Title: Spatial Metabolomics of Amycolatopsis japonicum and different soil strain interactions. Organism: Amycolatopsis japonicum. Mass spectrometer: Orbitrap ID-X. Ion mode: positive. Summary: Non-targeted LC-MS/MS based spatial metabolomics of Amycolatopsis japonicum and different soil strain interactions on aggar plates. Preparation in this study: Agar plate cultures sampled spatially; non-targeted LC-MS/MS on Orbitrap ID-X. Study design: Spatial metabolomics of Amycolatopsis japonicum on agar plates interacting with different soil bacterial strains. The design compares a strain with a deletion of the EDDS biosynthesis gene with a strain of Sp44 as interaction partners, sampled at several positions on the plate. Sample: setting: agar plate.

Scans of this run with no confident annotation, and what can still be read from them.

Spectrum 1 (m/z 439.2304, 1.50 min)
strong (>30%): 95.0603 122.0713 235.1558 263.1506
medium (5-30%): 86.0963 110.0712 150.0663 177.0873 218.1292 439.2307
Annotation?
By mass alone: 122.0713 C6H8N3+, 110.0712 C5H8N3+, 95.0603 C5H7N2+, 86.0963 C5H12N+. Ranked ion formulas (unconfirmed): C19H31N6O6+ (100% of fragment height).

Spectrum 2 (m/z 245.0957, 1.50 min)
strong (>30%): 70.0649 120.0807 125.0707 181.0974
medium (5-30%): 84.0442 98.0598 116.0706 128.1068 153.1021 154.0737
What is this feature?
[M+H]+ of C10H16N2O3S; a weak lead is Cyclo(L-Pro-OMet), C[S+]([O-])CCC1NC(=O)C2CCCN2C1=O or something close to it. Likely class: Carboxylic acids and derivatives. Estimated probability 0.53.
Chance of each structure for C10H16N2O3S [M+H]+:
  Cyclo(L-Pro-OMet), C[S+]([O-])CCC1NC(=O)C2CCCN2C1=O (0.53)
  not listed (0.47)
Peaks:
  181.0974 C9H13N2O2+ loss of CH4OS
  153.1021 C8H13N2O+ loss of C2H4O2S
  128.1068 C7H14NO+
  125.0707 C6H9N2O+
  120.0807 C8H10N+
  116.0706 C5H10NO2+
  98.0598 C5H8NO+
  84.0442 C4H6NO+
  70.0649 C4H8N+

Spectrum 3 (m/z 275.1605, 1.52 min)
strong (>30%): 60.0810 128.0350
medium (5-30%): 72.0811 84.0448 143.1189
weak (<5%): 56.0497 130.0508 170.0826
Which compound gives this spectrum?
Ion formula probably C12H23N2O5+. Estimated probability 0.81.
Peaks:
  128.0350 C5H6NO3+
  84.0448 C4H6NO+
  72.0811 C4H10N+
  60.0810 C3H10N+

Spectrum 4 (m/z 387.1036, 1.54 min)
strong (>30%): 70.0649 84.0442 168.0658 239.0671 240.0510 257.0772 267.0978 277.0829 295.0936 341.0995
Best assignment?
Ion formula C15H19N2O10+; adduct and structure open. Likely class: Carboxylic acids and derivatives. Estimated probability 0.91.
Peaks:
  267.0978 C12H15N2O5+
  257.0772 C10H13N2O6+
  240.0510 C10H10NO6+
  239.0671 C10H11N2O5+
  168.0658 C8H10NO3+
  84.0442 C4H6NO+
  70.0649 C4H8N+

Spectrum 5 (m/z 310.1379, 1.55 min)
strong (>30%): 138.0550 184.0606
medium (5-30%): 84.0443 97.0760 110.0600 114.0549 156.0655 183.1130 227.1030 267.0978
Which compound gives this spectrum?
Likely formula C12H21N3O5 ([M+Na]+, ion C12H21N3NaO5+). A better scan would help confirm this. Estimated probability 0.85.
Chance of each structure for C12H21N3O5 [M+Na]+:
  CC(=O)NCCCCC(NC(=O)CNC(C)=O)C(=O)O (in silico) (0.15)
  not listed (0.85)
Peaks:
  227.1030 C10H15N2O4+ loss of C2H6NNaO
  184.0606 C8H10NO4+
  183.1130 C9H15N2O2+
  156.0655 C7H10NO3+
  138.0550 C7H8NO2+
  114.0549 C5H8NO2+
  110.0600 C6H8NO+
  97.0760 C5H9N2+
  84.0443 C4H6NO+

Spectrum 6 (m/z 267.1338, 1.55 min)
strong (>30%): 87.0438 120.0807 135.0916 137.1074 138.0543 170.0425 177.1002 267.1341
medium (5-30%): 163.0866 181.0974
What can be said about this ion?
Likely formula C13H18N2O4 ([M+H]+, ion C13H19N2O4+). A better scan would help confirm this. Estimated probability 0.73.
Peaks:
  267.1341 precursor
  181.0974 C9H13N2O2+ loss of C4H6O2
  163.0866 C9H11N2O+
  138.0543 C7H8NO2+
  137.1074 C8H13N2+
  135.0916 C8H11N2+
  120.0807 C8H10N+
  87.0438 C4H7O2+

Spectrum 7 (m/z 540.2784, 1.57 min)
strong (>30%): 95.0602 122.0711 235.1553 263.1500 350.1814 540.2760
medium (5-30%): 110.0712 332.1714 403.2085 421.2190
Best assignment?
By mass alone: 122.0711 C6H8N3+, 110.0712 C5H8N3+, 95.0602 C5H7N2+. Ranked ion formulas (unconfirmed): C23H38N7O8+ (100% of fragment height).

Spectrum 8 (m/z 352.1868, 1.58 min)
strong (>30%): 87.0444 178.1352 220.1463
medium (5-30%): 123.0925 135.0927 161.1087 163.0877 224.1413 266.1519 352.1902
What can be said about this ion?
[M+H]+ of C17H25N3O5; a weak lead is Phe-Ser-Val, CC(C)C(NC(=O)C(CO)NC(=O)C(N)Cc1ccccc1)C(=O)O or something close to it. A better scan would help confirm this. Estimated probability 0.60.
Chance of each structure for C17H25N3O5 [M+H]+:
  Phe-Ser-Val, CC(C)C(NC(=O)C(CO)NC(=O)C(N)Cc1ccccc1)C(=O)O (0.60)
  not listed (0.40)
Peaks:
  352.1902 precursor
  266.1519 C15H22O4+•
  224.1413 C13H20O3+•
  220.1463 C14H20O2+•
  178.1352 C12H18O+•
  123.0925 C7H11N2+
  87.0444 C4H7O2+

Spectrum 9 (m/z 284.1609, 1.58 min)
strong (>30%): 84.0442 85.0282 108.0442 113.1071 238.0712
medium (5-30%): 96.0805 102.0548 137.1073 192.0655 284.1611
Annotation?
By mass alone: 137.1073 C8H13N2+, 113.1071 C6H13N2+, 108.0442 C6H6NO+, 102.0548 C4H8NO2+, 96.0805 C6H10N+, 85.0282 C4H5O2+, 84.0442 C4H6NO+. Ranked ion formulas (unconfirmed): C13H22N3O4+ (87% of fragment height).

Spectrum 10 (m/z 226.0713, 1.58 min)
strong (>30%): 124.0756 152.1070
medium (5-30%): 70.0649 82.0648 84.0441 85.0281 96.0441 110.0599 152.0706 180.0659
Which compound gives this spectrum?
Ion formula probably C10H12NO5+. Estimated probability 0.80.
Peaks:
  180.0659 C9H10NO3+ loss of CH2O2
  152.0706 C8H10NO2+ loss of C2H2O3
  124.0756 C7H10NO+
  110.0599 C6H8NO+
  96.0441 C5H6NO+
  85.0281 C4H5O2+
  84.0441 C4H6NO+
  82.0648 C5H8N+
  70.0649 C4H8N+

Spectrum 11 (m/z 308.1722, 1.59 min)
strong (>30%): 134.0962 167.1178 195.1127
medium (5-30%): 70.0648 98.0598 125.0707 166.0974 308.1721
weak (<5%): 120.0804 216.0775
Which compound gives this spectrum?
Likely formula C14H21N5O3 ([M+H]+, ion C14H22N5O3+). Estimated probability 0.73.
Peaks:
  308.1721 precursor
  216.0775 C11H10N3O2+ loss of C3H12N2O
  195.1127 C10H15N2O2+
  167.1178 C9H15N2O+
  166.0974 C8H12N3O+
  134.0962 C9H12N+
  125.0707 C6H9N2O+
  120.0804 C8H10N+
  98.0598 C5H8NO+
  70.0648 C4H8N+

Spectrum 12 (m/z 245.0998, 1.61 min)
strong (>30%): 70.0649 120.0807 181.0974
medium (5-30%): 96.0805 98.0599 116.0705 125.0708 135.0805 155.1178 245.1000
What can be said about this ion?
By mass alone: 135.0805 C9H11O+, 125.0708 C6H9N2O+, 120.0807 C8H10N+, 116.0705 C5H10NO2+, 98.0599 C5H8NO+, 96.0805 C6H10N+, 70.0649 C4H8N+.

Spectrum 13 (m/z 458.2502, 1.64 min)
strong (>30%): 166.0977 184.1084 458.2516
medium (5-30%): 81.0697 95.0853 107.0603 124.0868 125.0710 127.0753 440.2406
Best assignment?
Ranked ion formulas (unconfirmed): C21H36N3O8+ (96% of fragment height). Top candidate: [M+H]+ of C21H35N3O8. Under C21H36N3O8+: main product ions: 440.2406 C21H34N3O7+, 184.1084 C8H14N3O2+, 166.0977 C8H12N3O+, 127.0753 C7H11O2+, 125.0710 C6H9N2O+, 124.0868 C6H10N3+, 107.0603 C6H7N2+, 95.0853 C7H11+, 81.0697 C6H9+.

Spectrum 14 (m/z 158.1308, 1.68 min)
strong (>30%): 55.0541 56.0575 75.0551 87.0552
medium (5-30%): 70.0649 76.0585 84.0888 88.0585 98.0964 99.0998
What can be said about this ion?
No annotation.

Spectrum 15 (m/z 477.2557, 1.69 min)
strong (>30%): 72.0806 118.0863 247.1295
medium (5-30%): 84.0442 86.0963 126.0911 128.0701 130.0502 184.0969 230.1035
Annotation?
By mass alone: 130.0502 C5H8NO3+, 126.0911 C7H12NO+, 118.0863 C5H12NO2+, 86.0963 C5H12N+, 84.0442 C4H6NO+, 72.0806 C4H10N+. Ranked ion formulas (unconfirmed): C20H37N4O9+ (89% of fragment height).

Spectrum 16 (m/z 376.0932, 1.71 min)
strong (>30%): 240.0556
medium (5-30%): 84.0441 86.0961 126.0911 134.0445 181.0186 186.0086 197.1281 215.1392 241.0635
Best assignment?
Reads as iron adduct ion (FeC13H24N2O7+). Estimated probability 0.52.

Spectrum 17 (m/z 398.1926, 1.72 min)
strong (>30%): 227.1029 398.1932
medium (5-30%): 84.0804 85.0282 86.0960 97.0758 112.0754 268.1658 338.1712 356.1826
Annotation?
Ion formula probably C18H28N3O7+. Estimated probability 0.89.
Peaks:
  398.1932 precursor
  338.1712 C16H24N3O5+ loss of C2H4O2
  268.1658 C13H22N3O3+
  227.1029 C10H15N2O4+
  112.0754 C6H10NO+
  97.0758 C5H9N2+
  86.0960 C5H12N+
  85.0282 C4H5O2+
  84.0804 C5H10N+

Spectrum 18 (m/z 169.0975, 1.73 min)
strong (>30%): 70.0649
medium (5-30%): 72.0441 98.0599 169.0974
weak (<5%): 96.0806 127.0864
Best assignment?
Likely Cyclo(-Ala-Pro), CC1N=C(O)C2CCCN2C1=O (C8H12N2O2, [M+H]+). Likely class: Carboxylic acids and derivatives. Estimated probability 0.71.
Chance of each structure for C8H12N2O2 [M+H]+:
  Cyclo(-Ala-Pro), CC1N=C(O)C2CCCN2C1=O (0.71)
  not listed (0.29)
Peaks:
  169.0974 precursor
  98.0599 C5H8NO+ loss of C3H5NO
  96.0806 C6H10N+ loss of C2H3NO2
  72.0441 C3H6NO+ loss of C5H7NO
  70.0649 C4H8N+ pyrrolinium (proline/pyrrolidine immonium)

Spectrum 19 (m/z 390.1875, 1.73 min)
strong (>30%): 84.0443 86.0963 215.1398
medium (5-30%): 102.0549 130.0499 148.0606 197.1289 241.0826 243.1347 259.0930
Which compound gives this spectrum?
[M+H]+ of C16H27N3O8; a weak lead is Leu-Glu-Glu, CC(C)CC(N)C(=O)NC(CCC(=O)O)C(=O)NC(CCC(=O)O)C(=O)O or something close to it. Likely class: Polypeptides. Estimated probability 0.52.
Chance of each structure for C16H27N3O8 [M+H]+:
  Leu-Glu-Glu, CC(C)CC(N)C(=O)NC(CCC(=O)O)C(=O)NC(CCC(=O)O)C(=O)O (0.23)
  Ile-Glu-Glu, CCC(C)C(N)C(=O)NC(CCC(=O)O)C(=O)NC(CCC(=O)O)C(=O)O (0.06)
  not listed (0.71)
Peaks:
  259.0930 C10H15N2O6+
  243.1347 C11H19N2O4+
  241.0826 C10H13N2O5+
  215.1398 C10H19N2O3+
  197.1289 C10H17N2O2+
  148.0606 C5H10NO4+
  130.0499 C5H8NO3+
  102.0549 C4H8NO2+
  86.0963 C5H12N+
  84.0443 C4H6NO+

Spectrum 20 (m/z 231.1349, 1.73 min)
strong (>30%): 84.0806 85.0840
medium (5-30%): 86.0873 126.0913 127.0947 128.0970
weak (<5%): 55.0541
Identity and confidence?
Likely N,N'-Diacetyl-lysine, CC(=O)NCCCCC(NC(C)=O)C(=O)O (C10H18N2O4, [M+H]+). Estimated probability 0.75.
Chance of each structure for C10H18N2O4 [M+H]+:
  N,N'-Diacetyl-lysine, CC(=O)NCCCCC(NC(C)=O)C(=O)O (0.75)
  not listed (0.25)
Peaks:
  126.0913 C7H12NO+
  84.0806 C5H10N+

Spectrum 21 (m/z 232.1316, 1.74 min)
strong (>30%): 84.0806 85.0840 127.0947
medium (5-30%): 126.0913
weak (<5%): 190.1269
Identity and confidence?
By mass alone: 126.0913 C7H12NO+, 84.0806 C5H10N+.

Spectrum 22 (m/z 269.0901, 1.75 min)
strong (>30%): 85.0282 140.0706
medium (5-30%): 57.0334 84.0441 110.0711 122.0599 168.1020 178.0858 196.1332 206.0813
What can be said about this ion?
[M+K]+ of C10H18N2O4; best candidate, uncertain: N,N'-Diacetyl-lysine, CC(=O)NCCCCC(NC(C)=O)C(=O)O. Another ion of the same compound would help confirm this. Estimated probability 0.66.
Peaks:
  178.0858 C10H12NO2+ loss of H6KNO2
  168.1020 C9H14NO2+
  140.0706 C7H10NO2+
  122.0599 C7H8NO+
  85.0282 C4H5O2+
  84.0441 C4H6NO+
  57.0334 C3H5O+

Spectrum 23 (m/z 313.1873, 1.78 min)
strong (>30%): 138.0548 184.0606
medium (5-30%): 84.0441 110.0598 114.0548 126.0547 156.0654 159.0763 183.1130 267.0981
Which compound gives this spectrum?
Likely formula C14H24N4O4 ([M+H]+, ion C14H25N4O4+). Estimated probability 0.80.
Chance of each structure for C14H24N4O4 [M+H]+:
  CCC(C)OC1C=C(C(=O)O)CC(N=C(N)N)C1NC(C)=O (0.06)
  CCCCOC1C=C(C(=O)O)CC(N=C(N)N)C1NC(C)=O (0.04)
  CCCOC1C=C(C(=O)O)CC(NC(N)=NC)C1NC(C)=O (0.04)
  not listed (0.86)
Peaks:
  184.0606 C8H10NO4+
  183.1130 C9H15N2O2+
  159.0763 C6H11N2O3+
  156.0654 C7H10NO3+
  138.0548 C7H8NO2+
  126.0547 C6H8NO2+
  114.0548 C5H8NO2+
  110.0598 C6H8NO+
  84.0441 C4H6NO+

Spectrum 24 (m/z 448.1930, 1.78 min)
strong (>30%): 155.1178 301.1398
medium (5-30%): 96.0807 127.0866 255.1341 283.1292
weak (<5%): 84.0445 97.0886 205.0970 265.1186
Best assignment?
Ion formula probably C18H30N3O10+. Estimated probability 0.64.
Peaks:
  301.1398 C13H21N2O6+
  283.1292 C13H19N2O5+
  265.1186 C13H17N2O4+
  255.1341 C12H19N2O4+
  155.1178 C8H15N2O+
  127.0866 C6H11N2O+
  96.0807 C6H10N+

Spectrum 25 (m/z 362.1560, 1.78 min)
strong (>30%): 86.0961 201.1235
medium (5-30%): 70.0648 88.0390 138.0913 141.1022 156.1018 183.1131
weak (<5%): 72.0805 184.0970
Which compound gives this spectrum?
[M+H]+ of C14H23N3O8; a weak lead is Asp-Leu-Asp, CC(C)CC(NC(=O)C(N)CC(=O)O)C(=O)NC(CC(=O)O)C(=O)O or something close to it. Likely class: Peptidomimetics. Estimated probability 0.52.
Chance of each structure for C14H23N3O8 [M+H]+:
  Asp-Ile-Asp, CCC(C)C(NC(=O)C(N)CC(=O)O)C(=O)NC(CC(=O)O)C(=O)O (0.10)
  Asp-Leu-Asp, CC(C)CC(NC(=O)C(N)CC(=O)O)C(=O)NC(CC(=O)O)C(=O)O (0.08)
  CC(C)CC(NC(=O)CC(N)C(=O)O)C(=O)NC(CC(=O)O)C(=O)O (in silico) (0.04)
  not listed (0.78)
Peaks:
  201.1235 C9H17N2O3+
  184.0970 C9H14NO3+
  183.1131 C9H15N2O2+
  156.1018 C8H14NO2+
  141.1022 C7H13N2O+
  138.0913 C8H12NO+
  88.0390 C3H6NO2+
  86.0961 C5H12N+
  72.0805 C4H10N+
  70.0648 C4H8N+

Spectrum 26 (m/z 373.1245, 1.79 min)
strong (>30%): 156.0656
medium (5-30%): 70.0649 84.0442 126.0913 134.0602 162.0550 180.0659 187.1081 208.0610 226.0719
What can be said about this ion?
Likely formula C15H20N2O9 ([M+H]+, ion C15H21N2O9+). Estimated probability 0.74.
Peaks:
  208.0610 C10H10NO4+
  187.1081 C8H15N2O3+
  180.0659 C9H10NO3+
  162.0550 C9H8NO2+
  156.0656 C7H10NO3+
  134.0602 C8H8NO+
  126.0913 C7H12NO+
  84.0442 C4H6NO+
  70.0649 C4H8N+

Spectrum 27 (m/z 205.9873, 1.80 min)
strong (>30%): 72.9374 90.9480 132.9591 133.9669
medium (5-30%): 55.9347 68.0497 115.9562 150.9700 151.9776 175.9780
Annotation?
Reads as inorganic or metal-containing ion. Estimated probability 0.80.

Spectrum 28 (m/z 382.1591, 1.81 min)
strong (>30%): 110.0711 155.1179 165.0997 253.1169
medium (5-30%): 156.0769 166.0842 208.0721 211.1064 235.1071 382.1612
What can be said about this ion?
Likely formula C15H25N3O7 ([M+Na]+, ion C15H25N3NaO7+). Likely class: Carboxylic acids and derivatives. A better scan would help confirm this. Estimated probability 0.87.
Chance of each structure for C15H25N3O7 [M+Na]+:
  CC(=O)NCCCCC(NC(C)=O)C(=O)NC(CCC(=O)O)C(=O)O (in silico) (0.12)
  not listed (0.88)
Peaks:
  382.1612 precursor
  235.1071 C12H15N2O3+
  208.0721 C9H10N3O3+
  166.0842 C7H13NNaO2+
  165.0997 C7H14N2NaO+
  156.0769 C6H10N3O2+
  155.1179 C8H15N2O+
  110.0711 C5H8N3+

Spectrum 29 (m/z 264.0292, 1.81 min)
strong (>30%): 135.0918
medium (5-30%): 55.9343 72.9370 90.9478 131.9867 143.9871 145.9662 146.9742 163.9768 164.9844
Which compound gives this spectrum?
Reads as inorganic or metal-containing ion. Estimated probability 0.65.

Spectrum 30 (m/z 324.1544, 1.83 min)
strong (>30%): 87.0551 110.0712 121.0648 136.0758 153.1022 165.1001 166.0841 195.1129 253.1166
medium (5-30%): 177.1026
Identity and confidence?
Ion formula probably C13H23N3NaO5+. A better scan would help confirm this. Estimated probability 0.72.
Chance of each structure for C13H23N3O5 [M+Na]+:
  (Ac)2-Lys-Ala, CC(=O)NCCCCC(NC(C)=O)C(=O)NC(C)C(=O)O (0.10)
  not listed (0.90)
Peaks:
  253.1166 C10H18N2NaO4+ loss of C3H5NO
  195.1129 C10H15N2O2+
  177.1026 C10H13N2O+
  166.0841 C7H13NNaO2+
  165.1001 C7H14N2NaO+
  153.1022 C8H13N2O+
  136.0758 C8H10NO+
  121.0648 C8H9O+
  110.0712 C5H8N3+
  87.0551 C3H7N2O+
